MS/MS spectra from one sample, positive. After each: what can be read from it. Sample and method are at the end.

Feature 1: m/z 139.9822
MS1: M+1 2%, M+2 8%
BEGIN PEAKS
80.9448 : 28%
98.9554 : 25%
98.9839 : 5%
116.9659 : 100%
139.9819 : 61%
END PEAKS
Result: Likely inorganic or metal-containing ion. (p = 0.80). Retention 504 s. Energy setting: 20.

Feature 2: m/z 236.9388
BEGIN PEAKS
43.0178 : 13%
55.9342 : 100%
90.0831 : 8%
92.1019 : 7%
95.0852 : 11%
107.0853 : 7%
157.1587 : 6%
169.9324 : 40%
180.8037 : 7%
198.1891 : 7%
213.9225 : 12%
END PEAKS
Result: Likely inorganic or metal-containing ion. (p = 0.80). Retention 484 s. Energy setting: 35.

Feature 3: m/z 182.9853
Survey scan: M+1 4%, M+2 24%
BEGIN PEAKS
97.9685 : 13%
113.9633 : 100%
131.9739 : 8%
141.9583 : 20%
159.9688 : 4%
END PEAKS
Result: Likely inorganic or metal-containing ion. (p = 0.80). Retention 497 s. Energy setting: 20.

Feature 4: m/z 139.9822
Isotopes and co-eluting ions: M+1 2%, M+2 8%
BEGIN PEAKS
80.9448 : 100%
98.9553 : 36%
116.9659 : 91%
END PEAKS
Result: Likely inorganic or metal-containing ion. (p = 0.80). Retention 489 s. Energy setting: 35.

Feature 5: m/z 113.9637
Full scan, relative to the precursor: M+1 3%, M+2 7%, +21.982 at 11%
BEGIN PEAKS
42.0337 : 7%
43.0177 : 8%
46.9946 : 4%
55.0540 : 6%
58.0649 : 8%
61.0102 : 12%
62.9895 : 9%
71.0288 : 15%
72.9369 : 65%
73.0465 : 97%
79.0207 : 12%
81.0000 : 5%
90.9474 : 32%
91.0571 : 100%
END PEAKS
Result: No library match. No formula scored well. Retention 500 s. Energy setting: 35.

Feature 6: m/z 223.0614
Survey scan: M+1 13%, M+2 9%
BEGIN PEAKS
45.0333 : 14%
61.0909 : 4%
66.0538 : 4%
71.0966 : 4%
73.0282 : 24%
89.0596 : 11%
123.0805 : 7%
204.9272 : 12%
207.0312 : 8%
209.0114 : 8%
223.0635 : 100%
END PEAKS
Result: Reads as aluminium adduct ion (AlC4H12N4O5+). A better scan would help confirm this. (p = 0.76). Retention 473 s. Energy setting: 20.

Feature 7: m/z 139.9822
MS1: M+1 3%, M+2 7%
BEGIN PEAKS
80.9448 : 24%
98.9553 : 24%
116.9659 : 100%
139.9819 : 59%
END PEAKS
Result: Likely inorganic or metal-containing ion. (p = 0.80). Retention 474 s. Energy setting: 20.

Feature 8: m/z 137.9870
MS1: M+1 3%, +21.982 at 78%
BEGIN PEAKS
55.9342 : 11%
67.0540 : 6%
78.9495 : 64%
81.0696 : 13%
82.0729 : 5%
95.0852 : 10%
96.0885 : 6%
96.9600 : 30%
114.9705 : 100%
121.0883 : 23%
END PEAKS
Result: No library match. No formula scored well. Retention 501 s. Energy setting: 35.

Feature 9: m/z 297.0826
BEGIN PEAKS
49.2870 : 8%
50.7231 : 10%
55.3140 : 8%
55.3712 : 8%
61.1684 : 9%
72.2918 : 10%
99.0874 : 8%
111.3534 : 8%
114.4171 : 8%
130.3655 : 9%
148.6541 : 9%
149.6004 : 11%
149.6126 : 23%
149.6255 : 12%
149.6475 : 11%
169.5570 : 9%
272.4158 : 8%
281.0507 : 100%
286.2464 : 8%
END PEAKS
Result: Likely siloxane background ion. A better scan would help confirm this. (p = 0.93). Retention 491 s. Energy setting: 20.

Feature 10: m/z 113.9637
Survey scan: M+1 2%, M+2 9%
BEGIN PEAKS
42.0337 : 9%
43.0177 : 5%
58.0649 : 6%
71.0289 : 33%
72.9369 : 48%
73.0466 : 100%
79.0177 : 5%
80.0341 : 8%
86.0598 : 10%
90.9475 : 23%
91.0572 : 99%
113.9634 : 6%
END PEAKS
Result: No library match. No formula scored well. Retention 505 s. Energy setting: 20.

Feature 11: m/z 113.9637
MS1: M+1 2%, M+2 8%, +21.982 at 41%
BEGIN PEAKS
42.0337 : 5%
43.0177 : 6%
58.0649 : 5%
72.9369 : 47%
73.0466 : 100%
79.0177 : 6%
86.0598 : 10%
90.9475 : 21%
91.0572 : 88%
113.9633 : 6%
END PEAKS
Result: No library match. No formula scored well. Retention 481 s. Energy setting: 20.

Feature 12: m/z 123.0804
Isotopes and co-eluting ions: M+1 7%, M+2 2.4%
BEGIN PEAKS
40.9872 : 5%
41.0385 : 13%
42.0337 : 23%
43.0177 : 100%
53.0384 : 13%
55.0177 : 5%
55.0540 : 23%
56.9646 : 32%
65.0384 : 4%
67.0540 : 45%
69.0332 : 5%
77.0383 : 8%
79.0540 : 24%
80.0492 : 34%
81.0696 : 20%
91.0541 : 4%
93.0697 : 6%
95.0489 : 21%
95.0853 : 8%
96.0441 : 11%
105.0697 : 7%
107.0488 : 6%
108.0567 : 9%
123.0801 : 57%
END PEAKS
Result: Likely formula C8H10O ([M+H]+, ion C8H11O+). (p = 0.74). Retention 496 s. Energy setting: 45.
Peaks: 41.0385 C3H5+ (loss of C5H6O); 43.0177 C2H3O+ (loss of C6H8); 53.0384 C4H5+ (loss of C4H6O); 55.0177 C3H3O+ (loss of C5H8); 55.0540 C4H7+ (loss of C4H4O); 65.0384 C5H5+ (loss of C3H6O); 67.0540 C5H7+ (loss of C3H4O); 69.0332 C4H5O+ (loss of C4H6); 77.0383 C6H5+ (loss of C2H6O); 79.0540 C6H7+ (loss of C2H4O); 81.0696 C6H9+ (loss of C2H2O); 91.0541 C7H7+ (loss of CH4O); 93.0697 C7H9+ (loss of CH2O); 95.0489 C6H7O+ (loss of C2H4); 95.0853 C7H11+ (loss of CO); 105.0697 C8H9+ (loss of H2O); 107.0488 C7H7O+ (loss of CH4); 123.0801 C8H11O+ (precursor)

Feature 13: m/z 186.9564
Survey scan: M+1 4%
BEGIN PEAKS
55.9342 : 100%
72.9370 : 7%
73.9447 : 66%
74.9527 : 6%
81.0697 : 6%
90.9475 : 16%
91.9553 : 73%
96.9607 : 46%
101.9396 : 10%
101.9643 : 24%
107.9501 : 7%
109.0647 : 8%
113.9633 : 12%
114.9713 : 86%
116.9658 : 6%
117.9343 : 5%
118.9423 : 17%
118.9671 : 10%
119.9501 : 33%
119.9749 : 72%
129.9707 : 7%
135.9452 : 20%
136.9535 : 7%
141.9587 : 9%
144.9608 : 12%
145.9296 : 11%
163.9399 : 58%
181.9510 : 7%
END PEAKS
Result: Likely inorganic or metal-containing ion. (p = 0.80). Retention 480 s. Energy setting: 20.

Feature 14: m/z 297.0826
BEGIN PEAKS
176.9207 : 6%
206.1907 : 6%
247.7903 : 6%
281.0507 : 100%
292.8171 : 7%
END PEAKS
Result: Likely siloxane background ion. A better scan would help confirm this. (p = 0.93). Retention 481 s. Energy setting: 20.

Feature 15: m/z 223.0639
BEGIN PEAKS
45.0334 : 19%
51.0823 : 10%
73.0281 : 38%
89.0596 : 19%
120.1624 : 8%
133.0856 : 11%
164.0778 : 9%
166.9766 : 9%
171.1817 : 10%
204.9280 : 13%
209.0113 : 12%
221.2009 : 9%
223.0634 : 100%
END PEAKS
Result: Likely metal adduct ion. A better scan would help confirm this. (p = 0.90). Retention 493 s. Energy setting: 20.

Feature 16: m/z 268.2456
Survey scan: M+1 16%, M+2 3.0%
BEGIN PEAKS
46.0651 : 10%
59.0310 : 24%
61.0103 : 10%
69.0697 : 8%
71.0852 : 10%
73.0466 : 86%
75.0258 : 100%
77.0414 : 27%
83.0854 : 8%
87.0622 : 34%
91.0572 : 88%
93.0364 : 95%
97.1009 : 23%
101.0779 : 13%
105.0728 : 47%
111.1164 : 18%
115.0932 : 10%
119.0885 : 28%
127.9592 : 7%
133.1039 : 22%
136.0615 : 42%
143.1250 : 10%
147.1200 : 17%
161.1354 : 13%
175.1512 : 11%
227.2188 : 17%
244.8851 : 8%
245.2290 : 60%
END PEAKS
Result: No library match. No formula scored well. Small ions: 46.0651 C2H8N+. Retention 476 s. Energy setting: 20.

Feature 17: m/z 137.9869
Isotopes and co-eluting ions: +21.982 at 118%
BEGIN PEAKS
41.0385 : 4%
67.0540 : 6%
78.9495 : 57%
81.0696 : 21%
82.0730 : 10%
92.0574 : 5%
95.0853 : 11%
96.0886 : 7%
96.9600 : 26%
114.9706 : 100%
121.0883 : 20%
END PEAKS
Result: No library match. No formula scored well. Retention 474 s. Energy setting: 35.

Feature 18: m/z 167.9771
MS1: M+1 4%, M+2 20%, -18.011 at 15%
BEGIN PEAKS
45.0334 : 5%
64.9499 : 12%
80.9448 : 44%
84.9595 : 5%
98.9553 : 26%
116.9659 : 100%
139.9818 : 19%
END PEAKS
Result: Likely inorganic or metal-containing ion. (p = 0.80). Retention 488 s. Energy setting: 35.

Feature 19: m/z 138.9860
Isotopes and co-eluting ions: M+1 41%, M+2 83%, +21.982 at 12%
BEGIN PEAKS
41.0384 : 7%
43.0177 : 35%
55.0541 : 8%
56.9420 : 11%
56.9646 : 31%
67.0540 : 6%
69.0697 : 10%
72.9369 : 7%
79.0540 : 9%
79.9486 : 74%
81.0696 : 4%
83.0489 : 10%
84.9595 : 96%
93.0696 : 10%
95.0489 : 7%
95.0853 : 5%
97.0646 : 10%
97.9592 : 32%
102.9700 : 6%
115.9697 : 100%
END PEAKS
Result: Likely inorganic or metal-containing ion. (p = 0.80). Retention 485 s. Energy setting: 35.

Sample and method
Species: Homo sapiens
MS platform: Thermo Orbitrap Fusion Lumos Tribrid
Sample metadata: method: reversed-phase positive mode; treatment: rapamycin (mTOR inhibitor); material: CAR-T cells; health: leukemia, short-term responder to CD19 CAR T therapy; outcome: Short term responders
Project: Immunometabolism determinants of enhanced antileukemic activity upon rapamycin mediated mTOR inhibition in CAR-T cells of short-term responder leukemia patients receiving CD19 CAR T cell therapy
